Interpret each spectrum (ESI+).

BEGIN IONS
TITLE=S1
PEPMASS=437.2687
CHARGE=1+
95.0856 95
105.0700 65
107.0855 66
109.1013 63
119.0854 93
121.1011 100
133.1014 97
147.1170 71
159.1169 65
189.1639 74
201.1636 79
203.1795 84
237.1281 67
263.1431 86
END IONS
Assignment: By mass alone: 147.1170 C11H15+, 133.1014 C10H13+, 109.1013 C8H13+, 105.0700 C8H9+. Tentative formulas, best first: C28H37O4+ (score 0.32, explains 100%); C21H42O7P+ (score 0.26, explains 100%). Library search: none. Retention time: 330 s.

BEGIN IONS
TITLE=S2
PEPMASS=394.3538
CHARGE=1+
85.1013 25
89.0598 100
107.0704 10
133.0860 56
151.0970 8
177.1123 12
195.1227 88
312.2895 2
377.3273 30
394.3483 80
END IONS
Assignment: Mass differences fit NH3 to 377.3273. By mass alone: 107.0704 C4H11O3+, 89.0598 C4H9O2+, 85.1013 C6H13+. Commonly read as 89.0598 (polyethylene glycol unit), though other structures fit. No confident formula. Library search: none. Retention time: 330 s.

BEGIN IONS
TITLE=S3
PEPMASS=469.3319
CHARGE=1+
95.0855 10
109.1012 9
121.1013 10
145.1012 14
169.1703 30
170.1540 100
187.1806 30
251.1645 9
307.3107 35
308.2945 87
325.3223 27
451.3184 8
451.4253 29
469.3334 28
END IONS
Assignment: Composition C30H45O4+; not identified further. This scan alone may not settle the call. Much of the strong signal is not assigned to this ion. Retention time: 332 s.

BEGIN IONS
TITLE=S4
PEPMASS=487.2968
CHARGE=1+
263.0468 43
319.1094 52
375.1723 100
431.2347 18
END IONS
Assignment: Ion C29H44O4P+, likely [M+H]+ of C29H43O4P; structure open. Likely class: Organic phosphoric acids and derivatives. This scan alone may not settle the call. Retention time: 333 s.
Chance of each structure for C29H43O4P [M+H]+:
- 43% CC(C)(C)c1cc2c(c(C(C)(C)C)c1)OP(=O)(O)Oc1c(cc(C(C)(C)C)cc1C(C)(C)C)C2
- 3% CC(C)(C)c1ccc2c(C(C)(C)C)c1Cc1c(C(C)(C)C)ccc(c1C(C)(C)C)OP(=O)(O)O2
- 3% COP1(=O)Oc2c(cc(C(C)(C)C)cc2C(C)(C)C)-c2cc(C(C)(C)C)cc(C(C)(C)C)c2O1
- 3% CC(C)(C)c1cc2c(c(C(C)(C)C)c1)Cc1c(cc(C(C)(C)C)cc1C(C)(C)C)OP(=O)(O)O2
- 48% something else
Peak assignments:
- 319.1094 C17H20O4P+
- 375.1723 C21H28O4P+
- 431.2347 C25H36O4P+ (C4H8 lost)

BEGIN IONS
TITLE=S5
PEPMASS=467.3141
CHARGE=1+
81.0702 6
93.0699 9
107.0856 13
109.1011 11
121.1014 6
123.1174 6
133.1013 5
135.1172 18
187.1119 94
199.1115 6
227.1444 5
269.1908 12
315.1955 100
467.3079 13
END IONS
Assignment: Ion C30H43O4+, likely [M+H]+ of C30H42O4; structure open. Retention time: 337 s.
Peak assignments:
- 81.0702 C6H9+
- 93.0699 C7H9+
- 107.0856 C8H11+
- 109.1011 C8H13+
- 121.1014 C9H13+
- 123.1174 C9H15+
- 133.1013 C10H13+
- 135.1172 C10H15+
- 187.1119 C13H15O+
- 199.1115 C14H15O+
- 227.1444 C16H19O+
- 269.1908 C19H25O+
- 315.1955 C20H27O3+

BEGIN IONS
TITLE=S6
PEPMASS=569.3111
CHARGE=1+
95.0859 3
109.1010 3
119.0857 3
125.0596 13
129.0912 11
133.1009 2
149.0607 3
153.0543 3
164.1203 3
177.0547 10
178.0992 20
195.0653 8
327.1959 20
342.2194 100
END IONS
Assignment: Tentative formulas, best first: C33H45O8+ (score 0.18, explains 97%); C26H50O11P+ (score 0.18, explains 97%). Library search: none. Retention time: 343 s.

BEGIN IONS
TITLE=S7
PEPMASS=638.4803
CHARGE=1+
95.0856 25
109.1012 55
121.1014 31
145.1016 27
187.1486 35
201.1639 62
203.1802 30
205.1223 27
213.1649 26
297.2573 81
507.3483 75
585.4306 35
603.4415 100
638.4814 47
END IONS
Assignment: Ion formula probably C40H64NO5+. Retention time: 344 s.
Peak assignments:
- 95.0856 C7H11+
- 109.1012 C8H13+
- 121.1014 C9H13+
- 145.1016 C11H13+
- 187.1486 C14H19+
- 201.1639 C15H21+
- 203.1802 C15H23+
- 205.1223 C13H17O2+
- 213.1649 C16H21+
- 297.2573 C22H33+
- 507.3483 C33H47O4+
- 585.4306 C40H57O3+ (2 H2O + NH3 lost)
- 603.4415 C40H59O4+ (H2O + NH3 lost)
- 638.4814 precursor

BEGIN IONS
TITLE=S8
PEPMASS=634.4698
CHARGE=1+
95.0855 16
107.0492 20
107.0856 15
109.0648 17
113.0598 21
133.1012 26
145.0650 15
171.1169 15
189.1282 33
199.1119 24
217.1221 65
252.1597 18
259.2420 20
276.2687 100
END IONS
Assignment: Ion formula probably C37H64NO7+. Retention time: 344 s.
Peak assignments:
- 95.0855 C7H11+
- 107.0492 C7H7O+
- 107.0856 C8H11+
- 109.0648 C7H9O+
- 113.0598 C6H9O2+
- 133.1012 C10H13+
- 145.0650 C10H9O+
- 171.1169 C13H15+
- 189.1282 C13H17O+
- 199.1119 C14H15O+
- 217.1221 C14H17O2+
- 252.1597 C14H22NO3+
- 259.2420 C19H31+
- 276.2687 C19H34N+

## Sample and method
Organisms in the study include: Pseudomonas, Bacillus, Melon
Instrument: Q Exactive
Sample: material: soil; treatment: Bacillus FZB42
Project: bacterized plants
